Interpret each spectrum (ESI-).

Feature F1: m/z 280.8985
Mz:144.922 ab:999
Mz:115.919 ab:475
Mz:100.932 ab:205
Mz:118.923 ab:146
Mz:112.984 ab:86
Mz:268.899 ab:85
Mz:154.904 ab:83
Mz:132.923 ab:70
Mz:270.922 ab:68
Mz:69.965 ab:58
Likely inorganic or metal-containing ion. Estimated probability 0.80. RT = 1664 s Energy setting: 21.5.

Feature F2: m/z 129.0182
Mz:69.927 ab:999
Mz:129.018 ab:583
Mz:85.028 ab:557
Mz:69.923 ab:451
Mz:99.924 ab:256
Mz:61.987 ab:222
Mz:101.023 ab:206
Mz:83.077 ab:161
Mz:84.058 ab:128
Likely inorganic or metal-containing ion. Estimated probability 0.80. The spectrum may be mixed. RT = 1664 s Energy setting: 21.5.

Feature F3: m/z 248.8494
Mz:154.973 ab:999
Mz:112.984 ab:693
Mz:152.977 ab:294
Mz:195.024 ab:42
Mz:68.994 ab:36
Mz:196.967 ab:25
Likely inorganic or metal-containing ion. Estimated probability 0.80. The spectrum may be mixed. RT = 1664 s Energy setting: 21.5.

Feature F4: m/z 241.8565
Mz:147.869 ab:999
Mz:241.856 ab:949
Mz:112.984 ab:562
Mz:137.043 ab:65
Likely inorganic or metal-containing ion. A better scan would help confirm this. Estimated probability 0.78. RT = 1664 s Energy setting: 21.5.

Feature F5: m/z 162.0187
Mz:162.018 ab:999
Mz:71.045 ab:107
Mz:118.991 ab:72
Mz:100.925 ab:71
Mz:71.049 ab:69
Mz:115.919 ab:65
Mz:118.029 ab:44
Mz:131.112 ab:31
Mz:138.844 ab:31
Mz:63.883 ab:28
Likely inorganic or metal-containing ion. Estimated probability 0.80. The spectrum may be mixed. RT = 1665 s Energy setting: 21.5.

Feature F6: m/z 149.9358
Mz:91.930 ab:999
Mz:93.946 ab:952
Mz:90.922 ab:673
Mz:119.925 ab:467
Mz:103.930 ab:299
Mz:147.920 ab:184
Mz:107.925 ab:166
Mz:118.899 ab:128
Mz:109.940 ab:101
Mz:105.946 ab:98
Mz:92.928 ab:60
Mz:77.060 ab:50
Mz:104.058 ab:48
Likely inorganic or metal-containing ion. Estimated probability 0.80. RT = 1665 s Energy setting: 21.5.

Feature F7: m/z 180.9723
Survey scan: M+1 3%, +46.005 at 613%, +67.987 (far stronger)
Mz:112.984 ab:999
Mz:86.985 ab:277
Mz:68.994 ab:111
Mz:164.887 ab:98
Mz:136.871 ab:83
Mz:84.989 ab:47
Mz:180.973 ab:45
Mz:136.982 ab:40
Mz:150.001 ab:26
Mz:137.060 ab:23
Likely inorganic or metal-containing ion. Estimated probability 0.80. RT = 1665 s Energy setting: 21.5.

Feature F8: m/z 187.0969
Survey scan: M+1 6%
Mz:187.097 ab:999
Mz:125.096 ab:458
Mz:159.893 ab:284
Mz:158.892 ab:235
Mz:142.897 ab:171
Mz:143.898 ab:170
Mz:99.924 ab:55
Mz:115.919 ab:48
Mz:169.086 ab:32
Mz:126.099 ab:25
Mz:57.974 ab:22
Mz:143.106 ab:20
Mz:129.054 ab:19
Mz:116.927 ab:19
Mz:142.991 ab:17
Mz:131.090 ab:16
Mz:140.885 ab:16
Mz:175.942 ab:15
Likely inorganic or metal-containing ion. A better scan would help confirm this. Estimated probability 0.78. RT = 1665 s Energy setting: 21.5.

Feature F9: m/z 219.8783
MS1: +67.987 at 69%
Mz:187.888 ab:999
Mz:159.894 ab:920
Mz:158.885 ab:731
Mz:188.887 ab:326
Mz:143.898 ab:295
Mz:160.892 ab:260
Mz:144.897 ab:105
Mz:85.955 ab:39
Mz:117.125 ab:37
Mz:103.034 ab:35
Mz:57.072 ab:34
Likely inorganic or metal-containing ion. Estimated probability 0.80. RT = 1665 s Energy setting: 21.5.

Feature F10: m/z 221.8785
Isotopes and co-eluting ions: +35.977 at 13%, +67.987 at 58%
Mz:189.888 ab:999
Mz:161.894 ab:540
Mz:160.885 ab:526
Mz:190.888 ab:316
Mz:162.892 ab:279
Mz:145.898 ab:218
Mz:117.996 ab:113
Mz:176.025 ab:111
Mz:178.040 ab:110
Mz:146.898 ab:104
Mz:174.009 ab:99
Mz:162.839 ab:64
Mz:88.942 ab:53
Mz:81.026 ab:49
Likely inorganic or metal-containing ion. Estimated probability 0.80. RT = 1666 s Energy setting: 21.5.

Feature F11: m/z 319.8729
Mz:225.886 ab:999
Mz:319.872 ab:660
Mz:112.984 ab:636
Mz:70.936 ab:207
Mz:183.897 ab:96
Likely inorganic or metal-containing ion. A better scan would help confirm this. Estimated probability 0.78. RT = 1666 s Energy setting: 21.5.

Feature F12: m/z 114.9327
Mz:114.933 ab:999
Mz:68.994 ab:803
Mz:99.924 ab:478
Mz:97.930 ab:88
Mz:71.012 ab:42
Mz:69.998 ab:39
Likely inorganic or metal-containing ion. A better scan would help confirm this. Estimated probability 0.78. The spectrum may be mixed. RT = 1666 s Energy setting: 21.5.

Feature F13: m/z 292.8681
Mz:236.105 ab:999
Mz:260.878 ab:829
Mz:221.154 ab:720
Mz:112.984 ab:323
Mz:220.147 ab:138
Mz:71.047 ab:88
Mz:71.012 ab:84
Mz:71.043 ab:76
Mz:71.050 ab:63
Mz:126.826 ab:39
Likely inorganic or metal-containing ion. A better scan would help confirm this. Estimated probability 0.78. The spectrum may be mixed. RT = 1666 s Energy setting: 21.5.

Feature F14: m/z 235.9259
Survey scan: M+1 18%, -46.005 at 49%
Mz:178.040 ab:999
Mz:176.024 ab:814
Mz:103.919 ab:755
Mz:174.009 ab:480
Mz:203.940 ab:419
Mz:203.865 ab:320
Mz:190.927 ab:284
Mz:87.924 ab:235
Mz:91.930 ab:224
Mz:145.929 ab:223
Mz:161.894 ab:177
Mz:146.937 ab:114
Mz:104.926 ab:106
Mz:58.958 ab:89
Likely inorganic or metal-containing ion. Estimated probability 0.80. RT = 1667 s Energy setting: 21.5.

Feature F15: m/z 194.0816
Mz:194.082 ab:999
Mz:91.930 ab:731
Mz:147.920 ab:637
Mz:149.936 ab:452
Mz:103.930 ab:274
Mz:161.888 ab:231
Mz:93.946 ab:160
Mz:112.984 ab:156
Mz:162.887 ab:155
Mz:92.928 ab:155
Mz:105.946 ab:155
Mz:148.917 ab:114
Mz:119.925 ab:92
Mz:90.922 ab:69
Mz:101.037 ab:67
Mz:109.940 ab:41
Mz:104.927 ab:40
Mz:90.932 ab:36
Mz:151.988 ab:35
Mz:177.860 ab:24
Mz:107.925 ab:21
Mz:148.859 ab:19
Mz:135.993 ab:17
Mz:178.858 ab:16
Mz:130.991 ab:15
Likely inorganic or metal-containing ion. Estimated probability 0.80. The spectrum may be mixed. RT = 1667 s Energy setting: 21.5.

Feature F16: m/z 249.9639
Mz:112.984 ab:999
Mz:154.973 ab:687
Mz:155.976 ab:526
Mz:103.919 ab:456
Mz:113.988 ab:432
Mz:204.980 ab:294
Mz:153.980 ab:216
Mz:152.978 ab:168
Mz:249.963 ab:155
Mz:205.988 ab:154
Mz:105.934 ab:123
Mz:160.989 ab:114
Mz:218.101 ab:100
Likely inorganic or metal-containing ion. Estimated probability 0.80. The spectrum may be mixed. RT = 1667 s Energy setting: 21.5.

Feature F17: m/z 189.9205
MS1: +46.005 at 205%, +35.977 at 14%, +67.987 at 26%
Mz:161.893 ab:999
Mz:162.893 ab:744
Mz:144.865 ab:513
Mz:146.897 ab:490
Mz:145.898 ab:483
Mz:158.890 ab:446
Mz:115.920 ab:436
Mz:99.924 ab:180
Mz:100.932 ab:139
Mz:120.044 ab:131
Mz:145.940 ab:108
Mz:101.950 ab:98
Likely inorganic or metal-containing ion. Estimated probability 0.80. RT = 1668 s Energy setting: 21.5.

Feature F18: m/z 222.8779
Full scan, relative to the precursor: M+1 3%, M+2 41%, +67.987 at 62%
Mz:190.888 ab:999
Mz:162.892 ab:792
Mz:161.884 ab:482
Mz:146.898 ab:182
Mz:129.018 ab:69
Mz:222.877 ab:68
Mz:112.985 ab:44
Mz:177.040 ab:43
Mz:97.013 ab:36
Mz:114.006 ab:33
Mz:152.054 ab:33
Likely inorganic or metal-containing ion. Estimated probability 0.80. RT = 1668 s Energy setting: 21.5.

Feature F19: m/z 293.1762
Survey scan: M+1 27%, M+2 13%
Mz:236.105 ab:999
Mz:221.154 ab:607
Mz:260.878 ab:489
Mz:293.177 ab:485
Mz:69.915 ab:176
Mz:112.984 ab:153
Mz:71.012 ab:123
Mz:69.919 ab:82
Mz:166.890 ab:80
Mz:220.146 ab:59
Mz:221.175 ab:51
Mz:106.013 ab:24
C17H25O4-; most likely C17H26O4 as [M-H]-. No structure assigned. A better scan would help confirm this. Estimated probability 0.92. RT = 1668 s Energy setting: 21.5.
Peak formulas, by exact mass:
- 221.154: C14H21O2- loss of C3H4O2
- 236.105: C13H16O4-•
- 293.177: C17H25O4- (precursor)

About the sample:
Sample origin: Solanum lycopersicum
MS platform: Thermo Q Exactive Plus Orbitrap
Study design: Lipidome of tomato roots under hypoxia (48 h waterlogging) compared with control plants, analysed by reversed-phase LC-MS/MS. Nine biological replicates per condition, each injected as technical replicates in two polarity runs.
Sample metadata: method: C30 reversed phase, negative mode; strain: Moneymaker; treatment: control (no waterlogging); extract: isopropanol/chloroform/methanol lipid extraction; material: roots
Data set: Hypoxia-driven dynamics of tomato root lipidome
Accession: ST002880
